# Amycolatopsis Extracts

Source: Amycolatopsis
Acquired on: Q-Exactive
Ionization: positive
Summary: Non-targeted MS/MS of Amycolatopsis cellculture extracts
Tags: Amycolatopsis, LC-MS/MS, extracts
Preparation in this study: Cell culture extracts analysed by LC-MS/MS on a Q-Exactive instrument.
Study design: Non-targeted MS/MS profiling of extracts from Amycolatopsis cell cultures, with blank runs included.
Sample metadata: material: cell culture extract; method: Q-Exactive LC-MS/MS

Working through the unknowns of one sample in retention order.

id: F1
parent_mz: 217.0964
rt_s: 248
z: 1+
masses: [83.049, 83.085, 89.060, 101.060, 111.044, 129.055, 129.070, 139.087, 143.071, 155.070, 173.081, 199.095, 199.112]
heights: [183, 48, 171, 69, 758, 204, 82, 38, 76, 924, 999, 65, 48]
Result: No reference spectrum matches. No formula scored well. Low-mass fragments fit 155.070 C8H11O3+, 143.071 C7H11O3+, 129.070 C10H9+, 111.044 C6H7O2+, 101.060 C5H9O2+, 89.060 C4H9O2+, 83.049 C5H7O+.

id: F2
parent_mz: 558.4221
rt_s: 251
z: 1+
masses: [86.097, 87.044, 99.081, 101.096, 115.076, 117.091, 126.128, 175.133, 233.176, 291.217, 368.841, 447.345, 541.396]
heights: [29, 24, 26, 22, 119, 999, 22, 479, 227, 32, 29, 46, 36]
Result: [M+NH4]+ of C27H56O10; best candidate, uncertain: PPG (9), CC(O)COC(C)COC(C)COC(C)COC(C)COC(C)COC(C)COC(C)COC(C)CO. Likely class: Organooxygen compounds.
Annotated peaks: 115.076 = C6H11O2+ | 117.091 = C6H13O2+ | 175.133 = C9H19O3+ | 233.176 = C12H25O4+
Structure candidates for C27H56O10 [M+NH4]+, most likely first: 0.67 PPG (9), CC(O)COC(C)COC(C)COC(C)COC(C)COC(C)COC(C)COC(C)COC(C)CO | 0.33 other

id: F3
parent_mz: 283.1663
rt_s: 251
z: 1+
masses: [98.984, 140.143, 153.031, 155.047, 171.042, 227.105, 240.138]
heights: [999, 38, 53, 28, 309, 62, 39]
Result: Best ion formula, uncertain: C12H28O5P+. This scan alone may not settle the call.
Annotated peaks: 98.984 = H4O4P+ | 153.031 = C4H10O4P+ | 171.042 = C4H12O5P+ | 227.105 = C8H20O5P+ (C4H8 lost)

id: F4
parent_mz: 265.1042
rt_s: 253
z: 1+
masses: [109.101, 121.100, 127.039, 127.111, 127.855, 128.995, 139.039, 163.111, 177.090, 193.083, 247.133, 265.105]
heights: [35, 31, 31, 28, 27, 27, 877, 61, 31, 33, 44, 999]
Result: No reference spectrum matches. No formula scored well. Low-mass fragments fit 139.039 C7H7O3+.

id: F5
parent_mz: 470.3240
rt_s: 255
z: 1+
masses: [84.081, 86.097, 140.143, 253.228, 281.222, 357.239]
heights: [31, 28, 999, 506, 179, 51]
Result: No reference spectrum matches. Candidate ion formulas, none certain: C24H44N3O6+ (100% of fragment height). Low-mass fragments fit 140.143 C9H18N+.

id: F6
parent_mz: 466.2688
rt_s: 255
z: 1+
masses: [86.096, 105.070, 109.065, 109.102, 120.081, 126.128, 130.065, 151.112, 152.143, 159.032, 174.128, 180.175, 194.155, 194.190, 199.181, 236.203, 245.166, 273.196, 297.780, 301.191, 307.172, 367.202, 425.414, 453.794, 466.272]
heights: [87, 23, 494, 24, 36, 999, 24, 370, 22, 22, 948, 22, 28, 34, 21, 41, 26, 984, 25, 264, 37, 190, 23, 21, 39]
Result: Ion C27H36N3O4+, likely [M+H]+ of C27H35N3O4; structure open.
Annotated peaks: 86.096 = C5H12N+ | 109.065 = C7H9O+ | 126.128 = C8H16N+ | 151.112 = C10H15O+ | 174.128 = C12H16N+ | 273.196 = C17H25N2O+ | 301.191 = C18H25N2O2+ | 367.202 = C22H27N2O3+ (C5H9NO lost) | 466.272 = precursor

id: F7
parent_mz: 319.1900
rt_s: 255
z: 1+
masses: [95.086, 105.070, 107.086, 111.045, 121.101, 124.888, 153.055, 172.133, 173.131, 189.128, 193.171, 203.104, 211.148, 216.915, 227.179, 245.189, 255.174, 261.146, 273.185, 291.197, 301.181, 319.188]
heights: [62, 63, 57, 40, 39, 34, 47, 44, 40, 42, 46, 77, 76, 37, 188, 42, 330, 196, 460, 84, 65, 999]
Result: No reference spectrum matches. No formula scored well. Mass differences fit H2O to 301.181, CH2O2 to 273.185, CH2O2 + H2O to 255.174. Low-mass fragments fit 153.055 C8H9O3+, 121.101 C9H13+, 107.086 C8H11+, 105.070 C8H9+, 95.086 C7H11+.

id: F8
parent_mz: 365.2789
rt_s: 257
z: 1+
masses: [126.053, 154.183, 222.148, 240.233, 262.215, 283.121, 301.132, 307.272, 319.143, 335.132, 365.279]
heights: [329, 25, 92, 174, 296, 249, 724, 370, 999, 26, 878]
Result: Best ion formula, uncertain: C19H38N2NaO3+.

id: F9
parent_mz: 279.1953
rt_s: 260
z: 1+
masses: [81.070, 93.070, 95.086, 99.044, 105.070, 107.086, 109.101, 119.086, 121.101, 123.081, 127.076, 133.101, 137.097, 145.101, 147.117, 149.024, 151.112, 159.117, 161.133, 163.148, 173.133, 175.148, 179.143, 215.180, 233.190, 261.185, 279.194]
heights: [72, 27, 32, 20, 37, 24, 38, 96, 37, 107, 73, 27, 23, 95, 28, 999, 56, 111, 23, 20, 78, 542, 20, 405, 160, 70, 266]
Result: Composition C17H27O3+; not identified further.
Annotated peaks: 81.070 = C6H9+ | 119.086 = C9H11+ | 123.081 = C8H11O+ | 127.076 = C7H11O2+ | 145.101 = C11H13+ | 151.112 = C10H15O+ | 159.117 = C12H15+ | 173.133 = C13H17+ | 175.148 = C13H19+ | 215.180 = C16H23+ (CH2O2 + H2O lost) | 233.190 = C16H25O+ (CH2O2 lost) | 261.185 = C17H25O2+ (H2O lost) | 279.194 = precursor

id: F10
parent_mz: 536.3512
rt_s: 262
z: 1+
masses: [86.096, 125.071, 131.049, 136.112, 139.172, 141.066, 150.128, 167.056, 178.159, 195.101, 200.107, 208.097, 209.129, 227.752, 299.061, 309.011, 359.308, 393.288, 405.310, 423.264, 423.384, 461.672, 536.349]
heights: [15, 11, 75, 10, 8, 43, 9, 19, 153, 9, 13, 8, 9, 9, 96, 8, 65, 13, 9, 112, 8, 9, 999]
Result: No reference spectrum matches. No formula scored well. Low-mass fragments fit 150.128 C10H16N+, 141.066 C6H9N2O2+, 136.112 C9H14N+, 125.071 C6H9N2O+, 86.096 C5H12N+.

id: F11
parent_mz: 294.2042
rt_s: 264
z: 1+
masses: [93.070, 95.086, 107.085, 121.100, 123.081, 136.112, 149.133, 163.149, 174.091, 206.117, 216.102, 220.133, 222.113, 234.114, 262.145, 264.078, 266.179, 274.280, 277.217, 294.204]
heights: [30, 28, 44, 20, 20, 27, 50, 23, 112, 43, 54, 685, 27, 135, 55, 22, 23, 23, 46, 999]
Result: Composition C15H29NNaO3+; not identified further. This ion alone may not settle the call.

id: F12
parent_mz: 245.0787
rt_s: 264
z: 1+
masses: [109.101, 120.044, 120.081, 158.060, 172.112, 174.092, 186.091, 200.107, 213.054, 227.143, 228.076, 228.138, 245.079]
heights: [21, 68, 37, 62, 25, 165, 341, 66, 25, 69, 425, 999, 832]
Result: Best ion formula, uncertain: C12H14NaO4+. This scan alone may not settle the call. Some main peaks are unassigned, so the spectrum may be mixed.

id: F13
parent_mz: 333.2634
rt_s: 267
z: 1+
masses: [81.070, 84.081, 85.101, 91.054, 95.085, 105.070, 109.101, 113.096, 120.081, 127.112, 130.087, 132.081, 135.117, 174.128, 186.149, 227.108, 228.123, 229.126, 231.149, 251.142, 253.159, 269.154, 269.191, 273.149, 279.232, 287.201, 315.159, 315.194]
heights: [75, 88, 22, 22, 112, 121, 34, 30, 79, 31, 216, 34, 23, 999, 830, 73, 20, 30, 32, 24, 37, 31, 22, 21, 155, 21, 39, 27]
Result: Composition C18H37O5+; not identified further. This scan alone may not settle the call. Some main peaks are unassigned, so the spectrum may be mixed.

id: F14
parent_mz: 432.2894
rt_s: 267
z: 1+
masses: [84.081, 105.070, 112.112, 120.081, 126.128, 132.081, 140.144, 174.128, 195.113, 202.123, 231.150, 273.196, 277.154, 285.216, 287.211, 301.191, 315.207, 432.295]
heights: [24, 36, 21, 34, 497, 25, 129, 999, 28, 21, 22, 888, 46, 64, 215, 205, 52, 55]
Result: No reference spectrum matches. No formula scored well. Low-mass fragments fit 174.128 C12H16N+, 140.144 C9H18N+, 126.128 C8H16N+.

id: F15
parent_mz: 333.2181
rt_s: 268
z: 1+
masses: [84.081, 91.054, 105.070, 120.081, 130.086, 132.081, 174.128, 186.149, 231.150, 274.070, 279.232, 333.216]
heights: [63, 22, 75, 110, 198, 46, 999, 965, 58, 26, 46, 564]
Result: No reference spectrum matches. Candidate ion formulas, none certain: C19H29N2O3+ (82% of fragment height). Low-mass fragments fit 174.128 C12H16N+, 130.086 C6H12NO2+, 120.081 C8H10N+, 105.070 C8H9+, 84.081 C5H10N+.
